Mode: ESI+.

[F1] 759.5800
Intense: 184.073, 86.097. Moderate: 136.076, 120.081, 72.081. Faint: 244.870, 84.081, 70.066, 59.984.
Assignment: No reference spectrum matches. Ranked ion formulas (unconfirmed): C45H80N2O5P+ (score 0.13, explains 94%). Small ions: 136.076 C8H10NO+, 120.081 C8H10N+, 86.097 C5H12N+, 84.081 C5H10N+, 72.081 C4H10N+, 70.066 C4H8N+. Possible markers: 136.076 (tyrosine immonium), 120.081 (phenylalanine immonium). Retention time: 407 s.

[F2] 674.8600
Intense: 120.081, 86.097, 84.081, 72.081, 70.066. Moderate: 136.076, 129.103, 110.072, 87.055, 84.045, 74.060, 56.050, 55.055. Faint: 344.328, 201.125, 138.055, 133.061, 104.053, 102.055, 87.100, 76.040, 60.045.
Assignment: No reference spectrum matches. No formula scored well. Small ions: 136.076 C8H10NO+, 120.081 C8H10N+, 110.072 C5H8N3+, 102.055 C4H8NO2+, 87.055 C3H7N2O+, 86.097 C5H12N+, 84.081 C5H10N+, 84.045 C4H6NO+, 74.060 C3H8NO+, 72.081 C4H10N+, 70.066 C4H8N+, 60.045 C2H6NO+, 56.050 C3H6N+, 55.055 C4H7+. Possible markers: 136.076 (tyrosine immonium), 120.081 (phenylalanine immonium), 110.072 (histidine immonium). Retention time: 325 s.

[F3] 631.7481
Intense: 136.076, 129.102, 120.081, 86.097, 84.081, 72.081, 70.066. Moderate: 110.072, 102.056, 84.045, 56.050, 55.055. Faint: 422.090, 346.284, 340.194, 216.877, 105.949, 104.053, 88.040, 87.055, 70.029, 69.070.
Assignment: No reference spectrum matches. No formula scored well. Small ions: 136.076 C8H10NO+, 120.081 C8H10N+, 110.072 C5H8N3+, 102.056 C4H8NO2+, 88.040 C3H6NO2+, 87.055 C3H7N2O+, 86.097 C5H12N+, 84.081 C5H10N+, 84.045 C4H6NO+, 72.081 C4H10N+, 70.066 C4H8N+, 70.029 C3H4NO+, 69.070 C5H9+, 56.050 C3H6N+, 55.055 C4H7+. Possible markers: 136.076 (tyrosine immonium), 120.081 (phenylalanine immonium), 110.072 (histidine immonium). Retention time: 326 s.

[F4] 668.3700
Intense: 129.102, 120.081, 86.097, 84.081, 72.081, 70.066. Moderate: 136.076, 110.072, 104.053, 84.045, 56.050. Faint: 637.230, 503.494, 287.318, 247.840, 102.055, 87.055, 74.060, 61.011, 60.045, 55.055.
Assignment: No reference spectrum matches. No formula scored well. Small ions: 136.076 C8H10NO+, 120.081 C8H10N+, 102.055 C4H8NO2+, 87.055 C3H7N2O+, 86.097 C5H12N+, 84.081 C5H10N+, 84.045 C4H6NO+, 74.060 C3H8NO+, 72.081 C4H10N+, 70.066 C4H8N+, 60.045 C2H6NO+, 56.050 C3H6N+, 55.055 C4H7+. Possible markers: 136.076 (tyrosine immonium), 120.081 (phenylalanine immonium), 86.097 (leucine or isoleucine immonium). Retention time: 326 s.

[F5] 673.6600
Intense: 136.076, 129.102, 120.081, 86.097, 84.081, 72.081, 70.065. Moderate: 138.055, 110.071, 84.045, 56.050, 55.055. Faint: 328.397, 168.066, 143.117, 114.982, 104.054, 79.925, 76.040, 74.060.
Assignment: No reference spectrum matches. Ranked ion formulas (unconfirmed): C44H85N2O2+ (score 0.51, explains 80%). Assuming C44H85N2O2+: main product ions: 143.117 C7H15N2O+, 138.055 C7H8NO2+, 136.076 C8H10NO+, 120.081 C8H10N+, 86.097 C5H12N+, 84.081 C5H10N+, 84.045 C4H6NO+, 76.040 C2H6NO2+, 74.060 C3H8NO+, 72.081 C4H10N+, 70.065 C4H8N+, 56.050 C3H6N+, 55.055 C4H7+. Retention time: 346 s.

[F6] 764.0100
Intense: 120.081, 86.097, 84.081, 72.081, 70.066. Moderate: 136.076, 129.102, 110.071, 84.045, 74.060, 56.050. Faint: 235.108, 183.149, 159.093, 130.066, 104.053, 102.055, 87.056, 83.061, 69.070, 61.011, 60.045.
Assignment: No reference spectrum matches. No formula scored well. Small ions: 136.076 C8H10NO+, 120.081 C8H10N+, 110.071 C5H8N3+, 102.055 C4H8NO2+, 87.056 C3H7N2O+, 86.097 C5H12N+, 84.081 C5H10N+, 84.045 C4H6NO+, 74.060 C3H8NO+, 72.081 C4H10N+, 70.066 C4H8N+, 56.050 C3H6N+. Possible markers: 136.076 (tyrosine immonium), 120.081 (phenylalanine immonium), 110.071 (histidine immonium). Retention time: 322 s.

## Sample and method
Organism or sample type: Mus musculus
Acquired on: Q Exactive
Run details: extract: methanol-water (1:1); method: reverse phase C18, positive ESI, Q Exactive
Study: ABX 3D Mouse Plates 1-16
